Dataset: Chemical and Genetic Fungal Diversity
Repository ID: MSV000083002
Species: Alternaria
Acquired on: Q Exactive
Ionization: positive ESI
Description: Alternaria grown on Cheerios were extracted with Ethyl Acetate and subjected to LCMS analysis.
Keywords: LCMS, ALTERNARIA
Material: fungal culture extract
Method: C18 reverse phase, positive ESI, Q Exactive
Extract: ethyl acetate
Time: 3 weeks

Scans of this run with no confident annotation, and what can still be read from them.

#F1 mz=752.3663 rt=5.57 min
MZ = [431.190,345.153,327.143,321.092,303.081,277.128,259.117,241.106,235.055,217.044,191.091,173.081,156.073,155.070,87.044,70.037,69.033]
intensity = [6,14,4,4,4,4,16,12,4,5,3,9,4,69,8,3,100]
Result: C34H58NO17+; most likely C34H54O17 as [M+NH4]+. No structure assigned. Class: Carboxylic acids and derivatives. Confidence 0.78.
Possible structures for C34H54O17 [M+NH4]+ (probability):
- 22% CCOC(=O)CC(C)OC(=O)CC(C)OC(=O)CC(C)OC(=O)CC(C)OC(=O)CC(C)OC(=O)CC(C)OC(=O)CC(C)OC(=O)CC(C)O (in silico)
- 78% not listed
Assigned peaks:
- 431.190 = C20H31O10+
- 345.153 = C16H25O8+
- 277.128 = C12H21O7+
- 259.117 = C12H19O6+
- 241.106 = C12H17O5+
- 173.081 = C8H13O4+
- 155.070 = C8H11O3+
- 87.044 = C4H7O2+
- 69.033 = C4H5O+

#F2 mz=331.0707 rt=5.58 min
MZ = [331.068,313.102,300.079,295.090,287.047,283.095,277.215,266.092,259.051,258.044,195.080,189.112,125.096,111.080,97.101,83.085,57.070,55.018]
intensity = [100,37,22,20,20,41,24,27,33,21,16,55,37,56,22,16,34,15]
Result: Low-mass fragments fit 125.096 C8H13O+, 111.080 C7H11O+, 97.101 C7H13+, 83.085 C6H11+, 57.070 C4H9+, 55.018 C3H3O+.

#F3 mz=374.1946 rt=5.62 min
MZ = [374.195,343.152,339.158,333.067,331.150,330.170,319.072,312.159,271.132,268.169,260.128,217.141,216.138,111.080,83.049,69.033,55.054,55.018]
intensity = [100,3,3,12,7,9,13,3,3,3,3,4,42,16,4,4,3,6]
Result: Ion formula probably C21H28NO5+. Confidence 0.69.
Possible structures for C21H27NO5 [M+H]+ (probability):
- 10% Hasubanonine, COC1=C(OC)C23CCc4ccc(OC)c(OC)c4C2(CCN3C)CC1=O
- 6% Runanine, COC1=C(OC)C23CCc4cc(OC)c(OC)cc4C2(CCN3C)CC1=O
- 84% not listed
Assigned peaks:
- 374.195 = precursor
- 343.152 = C20H23O5+ loss of CH5N
- 339.158 = C21H23O4+ loss of H2O + NH3
- 330.170 = C19H24NO4+ loss of C2H4O
- 312.159 = C19H22NO3+ loss of C2H6O2
- 271.132 = C17H19O3+
- 268.169 = C18H22NO+
- 260.128 = C15H18NO3+
- 216.138 = C14H18NO+
- 111.080 = C7H11O+
- 83.049 = C5H7O+
- 69.033 = C4H5O+
- 55.054 = C4H7+
- 55.018 = C3H3O+

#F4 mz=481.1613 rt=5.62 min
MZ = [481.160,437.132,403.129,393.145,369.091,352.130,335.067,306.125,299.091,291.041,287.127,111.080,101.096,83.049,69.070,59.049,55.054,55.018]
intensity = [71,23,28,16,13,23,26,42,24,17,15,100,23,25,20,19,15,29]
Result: Candidate ion formulas, none certain: C28H26NaO6+ (91% of fragment height). Low-mass fragments fit 111.080 C7H11O+, 101.096 C6H13O+, 83.049 C5H7O+, 69.070 C5H9+, 59.049 C3H7O+, 55.054 C4H7+, 55.018 C3H3O+.

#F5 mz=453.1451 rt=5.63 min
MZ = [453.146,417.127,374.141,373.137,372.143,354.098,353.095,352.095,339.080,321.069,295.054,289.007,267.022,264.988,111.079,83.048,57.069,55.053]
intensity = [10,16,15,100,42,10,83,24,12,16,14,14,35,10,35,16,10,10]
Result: Probably not a sample metabolite as such: iron adduct ion, FeC17H35NO7S+. Confidence 0.57.

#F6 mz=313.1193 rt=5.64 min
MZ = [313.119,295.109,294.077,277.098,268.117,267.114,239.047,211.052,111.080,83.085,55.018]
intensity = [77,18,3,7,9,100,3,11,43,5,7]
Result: Ion formula probably C16H22ClO4+. Confidence 0.81.
Possible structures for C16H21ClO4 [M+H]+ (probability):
- 10% CCC(C)C=CC1=CC2=C(Cl)C(=O)C(C)(O)C(O)C2CO1 (in silico)
- 90% not listed
Assigned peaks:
- 313.119 = precursor
- 295.109 = C16H20ClO3+ loss of H2O
- 277.098 = C16H18ClO2+ loss of 2 H2O
- 267.114 = C15H20ClO2+ loss of CH2O2
- 211.052 = C11H12ClO2+
- 111.080 = C7H11O+
- 83.085 = C6H11+
- 55.018 = C3H3O+

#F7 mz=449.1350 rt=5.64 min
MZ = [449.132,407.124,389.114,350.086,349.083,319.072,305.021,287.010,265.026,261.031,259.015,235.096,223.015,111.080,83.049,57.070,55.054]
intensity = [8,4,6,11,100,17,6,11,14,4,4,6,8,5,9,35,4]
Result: Candidate ion formulas, none certain: C23H26ClO7+ (94% of fragment height). Low-mass fragments fit 83.049 C5H7O+, 57.070 C4H9+.

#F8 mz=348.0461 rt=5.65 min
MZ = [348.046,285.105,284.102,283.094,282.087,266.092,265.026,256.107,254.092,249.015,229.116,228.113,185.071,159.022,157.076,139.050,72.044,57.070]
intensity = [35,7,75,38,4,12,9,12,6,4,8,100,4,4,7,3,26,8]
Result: Ion formula probably C15H14N3O3S2+. Confidence 0.51.
Assigned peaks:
- 348.046 = precursor
- 284.102 = C15H14N3O3+ loss of S2
- 283.094 = C15H13N3O3+•
- 282.087 = C15H12N3O3+ loss of H2S2
- 266.092 = C15H12N3O2+ loss of H2OS2
- 256.107 = C14H14N3O2+ loss of COS2
- 254.092 = C14H12N3O2+ loss of CH2OS2
- 249.015 = C11H9N2OS2+ loss of C4H5NO2
- 228.113 = C13H14N3O+
- 157.076 = C10H9N2+
- 72.044 = C3H6NO+

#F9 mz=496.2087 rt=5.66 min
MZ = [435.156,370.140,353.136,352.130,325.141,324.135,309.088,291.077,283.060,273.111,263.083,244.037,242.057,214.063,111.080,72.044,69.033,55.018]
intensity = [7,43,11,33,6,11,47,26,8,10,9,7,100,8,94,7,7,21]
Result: Low-mass fragments fit 111.080 C7H11O+, 72.044 C3H6NO+, 69.033 C4H5O+, 55.018 C3H3O+.

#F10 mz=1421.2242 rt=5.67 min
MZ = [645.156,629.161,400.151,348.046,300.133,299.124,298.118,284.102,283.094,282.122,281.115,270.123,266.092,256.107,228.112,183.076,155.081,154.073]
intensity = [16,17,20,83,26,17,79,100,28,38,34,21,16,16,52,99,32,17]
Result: Unassigned.

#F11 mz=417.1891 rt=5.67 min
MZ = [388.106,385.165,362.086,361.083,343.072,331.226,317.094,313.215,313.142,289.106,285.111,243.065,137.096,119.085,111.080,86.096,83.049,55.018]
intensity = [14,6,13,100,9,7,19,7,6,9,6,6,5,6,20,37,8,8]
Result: Low-mass fragments fit 137.096 C9H13O+, 119.085 C9H11+, 111.080 C7H11O+, 86.096 C5H12N+, 83.049 C5H7O+, 55.018 C3H3O+. Possible markers: 86.096 (leucine or isoleucine immonium).

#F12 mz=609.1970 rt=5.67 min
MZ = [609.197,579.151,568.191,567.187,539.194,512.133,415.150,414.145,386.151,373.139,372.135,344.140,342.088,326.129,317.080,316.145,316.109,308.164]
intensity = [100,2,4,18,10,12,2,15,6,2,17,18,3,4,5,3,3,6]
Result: Mass differences fit C2H2O to 567.187.

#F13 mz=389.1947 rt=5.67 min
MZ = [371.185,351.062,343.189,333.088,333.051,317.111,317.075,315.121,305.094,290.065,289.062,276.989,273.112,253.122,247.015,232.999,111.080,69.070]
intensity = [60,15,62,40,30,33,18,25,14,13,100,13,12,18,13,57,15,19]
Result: C22H29O6+; most likely C22H28O6 as [M+H]+. No structure assigned.

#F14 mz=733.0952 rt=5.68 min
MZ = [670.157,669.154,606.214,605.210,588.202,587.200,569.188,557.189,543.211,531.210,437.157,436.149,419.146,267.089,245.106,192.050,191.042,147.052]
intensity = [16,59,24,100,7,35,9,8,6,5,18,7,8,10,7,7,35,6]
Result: Composition C21H28N8NaO16P2+; not identified further. This ion alone may not settle the call. Much of the strong signal is not assigned to this ion.

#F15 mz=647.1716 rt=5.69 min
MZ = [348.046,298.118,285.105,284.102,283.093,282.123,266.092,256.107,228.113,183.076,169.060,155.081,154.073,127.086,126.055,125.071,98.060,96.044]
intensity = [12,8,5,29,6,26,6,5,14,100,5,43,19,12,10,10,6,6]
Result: Low-mass fragments fit 169.060 C7H9N2O3+, 155.081 C7H11N2O2+, 127.086 C6H11N2O+, 126.055 C6H8NO2+, 125.071 C6H9N2O+, 98.060 C5H8NO+, 96.044 C5H6NO+.

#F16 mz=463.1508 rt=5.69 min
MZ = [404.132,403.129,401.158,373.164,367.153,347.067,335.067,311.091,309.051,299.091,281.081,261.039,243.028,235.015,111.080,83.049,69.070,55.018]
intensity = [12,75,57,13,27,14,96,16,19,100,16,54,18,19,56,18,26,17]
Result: Ion formula probably C25H28KO6+. This ion alone may not settle the call. Confidence 0.61.
Assigned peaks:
- 403.129 = C23H24KO4+ loss of C2H4O2
- 373.164 = C21H25O6+ loss of C4H3K
- 367.153 = C22H23O5+ loss of C3H5KO
- 347.067 = C19H16KO4+
- 335.067 = C18H16KO4+
- 311.091 = C18H15O5+
- 309.051 = C16H14KO4+
- 299.091 = C17H15O5+
- 281.081 = C17H13O4+
- 261.039 = C13H9O6+
- 243.028 = C13H7O5+
- 235.015 = C13H8KO2+
- 111.080 = C7H11O+
- 83.049 = C5H7O+
- 69.070 = C5H9+
- 55.018 = C3H3O+

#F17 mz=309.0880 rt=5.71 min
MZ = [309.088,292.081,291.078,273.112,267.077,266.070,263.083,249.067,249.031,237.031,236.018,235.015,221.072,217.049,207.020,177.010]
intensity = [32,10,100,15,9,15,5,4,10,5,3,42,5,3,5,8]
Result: C16H18ClO4+; most likely C16H17ClO4 as [M+H]+. No structure assigned. Confidence 0.86.
Assigned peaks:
- 309.088 = precursor
- 291.078 = C16H16ClO3+ loss of H2O
- 273.112 = C16H17O4+ loss of HCl
- 267.077 = C14H16ClO3+ loss of C2H2O
- 266.070 = C14H15ClO3+•
- 263.083 = C15H16ClO2+ loss of CH2O2
- 249.067 = C14H14ClO2+ loss of C2H4O2
- 249.031 = C13H10ClO3+ loss of C3H8O
- 237.031 = C12H10ClO3+ loss of C4H8O
- 235.015 = C12H8ClO3+ loss of C4H10O
- 221.072 = C13H14ClO+ loss of C3H4O3
- 207.020 = C11H8ClO2+
- 177.010 = C10H6ClO+

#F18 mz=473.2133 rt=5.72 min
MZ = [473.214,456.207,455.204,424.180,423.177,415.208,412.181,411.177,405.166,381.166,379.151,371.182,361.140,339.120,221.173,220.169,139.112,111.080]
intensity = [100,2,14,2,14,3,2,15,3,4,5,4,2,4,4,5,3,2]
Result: C24H34NaO8+; most likely C24H34O8 as [M+Na]+. No structure assigned. Confidence 0.85.
Assigned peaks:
- 473.214 = precursor
- 455.204 = C24H32NaO7+ loss of H2O
- 415.208 = C22H32NaO6+ loss of C2H2O2
- 411.177 = C22H28NaO6+ loss of C2H6O2
- 381.166 = C21H26NaO5+ loss of C3H8O3
- 371.182 = C20H28NaO5+
- 339.120 = C18H20NaO5+
- 139.112 = C9H15O+
- 111.080 = C7H11O+

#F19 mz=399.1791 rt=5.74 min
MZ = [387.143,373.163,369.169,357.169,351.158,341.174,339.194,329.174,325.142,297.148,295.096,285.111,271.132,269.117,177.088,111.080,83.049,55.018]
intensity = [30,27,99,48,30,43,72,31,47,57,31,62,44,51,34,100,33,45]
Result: Ion formula probably C23H27O6+. Confidence 0.63.
Assigned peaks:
- 373.163 = C21H25O6+ loss of C2H2
- 369.169 = C22H25O5+ loss of CH2O
- 357.169 = C21H25O5+ loss of C2H2O
- 351.158 = C22H23O4+ loss of CH4O2
- 341.174 = C21H25O4+ loss of C2H2O2
- 329.174 = C20H25O4+ loss of C3H2O2
- 325.142 = C20H21O4+ loss of C3H6O2
- 297.148 = C19H21O3+
- 295.096 = C18H15O4+
- 285.111 = C17H17O4+
- 271.132 = C17H19O3+
- 269.117 = C17H17O3+
- 111.080 = C7H11O+
- 83.049 = C5H7O+
- 55.018 = C3H3O+

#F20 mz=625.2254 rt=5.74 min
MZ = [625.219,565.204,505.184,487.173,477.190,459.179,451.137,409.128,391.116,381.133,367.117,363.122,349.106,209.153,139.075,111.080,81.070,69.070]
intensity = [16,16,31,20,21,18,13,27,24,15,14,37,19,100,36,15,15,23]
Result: C33H37O12+; most likely C33H36O12 as [M+H]+. No structure assigned. Confidence 0.74.
Assigned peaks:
- 565.204 = C31H33O10+ loss of C2H4O2
- 505.184 = C29H29O8+
- 487.173 = C29H27O7+
- 477.190 = C28H29O7+
- 459.179 = C28H27O6+
- 451.137 = C25H23O8+
- 409.128 = C23H21O7+
- 391.116 = C23H19O6+
- 381.133 = C22H21O6+
- 367.117 = C21H19O6+
- 363.122 = C22H19O5+
- 349.106 = C21H17O5+
- 209.153 = C13H21O2+
- 139.075 = C8H11O2+
- 111.080 = C7H11O+
- 81.070 = C6H9+
- 69.070 = C5H9+

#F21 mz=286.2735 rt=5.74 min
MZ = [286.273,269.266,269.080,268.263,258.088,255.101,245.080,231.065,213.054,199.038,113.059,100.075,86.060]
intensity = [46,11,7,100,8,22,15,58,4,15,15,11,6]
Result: C17H36NO2+; most likely C17H35NO2 as [M+H]+. No structure assigned. Confidence 0.87.
Assigned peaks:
- 286.273 = precursor
- 268.263 = C17H34NO+ loss of H2O
- 113.059 = C6H9O2+
- 100.075 = C5H10NO+
- 86.060 = C4H8NO+

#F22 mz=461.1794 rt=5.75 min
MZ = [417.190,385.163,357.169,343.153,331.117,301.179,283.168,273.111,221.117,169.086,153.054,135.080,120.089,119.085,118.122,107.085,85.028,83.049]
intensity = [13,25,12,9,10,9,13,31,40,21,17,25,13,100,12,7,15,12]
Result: Ion formula probably C24H29O9+. Confidence 0.87.
Assigned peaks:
- 417.190 = C23H29O7+ loss of CO2
- 385.163 = C22H25O6+ loss of C2H4O3
- 357.169 = C21H25O5+
- 343.153 = C20H23O5+
- 331.117 = C18H19O6+
- 301.179 = C19H25O3+
- 283.168 = C19H23O2+
- 273.111 = C16H17O4+
- 221.117 = C13H17O3+
- 169.086 = C9H13O3+
- 153.054 = C8H9O3+
- 135.080 = C9H11O+
- 119.085 = C9H11+
- 107.085 = C8H11+
- 85.028 = C4H5O2+
- 83.049 = C5H7O+

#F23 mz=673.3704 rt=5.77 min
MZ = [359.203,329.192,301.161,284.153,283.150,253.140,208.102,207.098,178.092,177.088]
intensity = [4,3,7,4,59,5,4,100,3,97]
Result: Candidate ion formulas, none certain: C39H54NaO8+ (91% of fragment height).

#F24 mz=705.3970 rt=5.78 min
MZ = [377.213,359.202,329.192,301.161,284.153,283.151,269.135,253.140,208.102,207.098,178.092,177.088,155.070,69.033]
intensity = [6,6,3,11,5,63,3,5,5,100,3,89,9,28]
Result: Candidate ion formulas, none certain: C40H58NaO9+ (94% of fragment height). Low-mass fragments fit 155.070 C8H11O3+, 69.033 C4H5O+.

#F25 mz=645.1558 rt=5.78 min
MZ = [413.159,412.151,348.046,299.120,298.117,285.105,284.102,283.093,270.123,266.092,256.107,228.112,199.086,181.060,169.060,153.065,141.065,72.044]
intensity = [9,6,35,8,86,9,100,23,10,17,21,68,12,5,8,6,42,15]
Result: Low-mass fragments fit 169.060 C7H9N2O3+, 153.065 C7H9N2O2+, 141.065 C6H9N2O2+, 72.044 C3H6NO+.
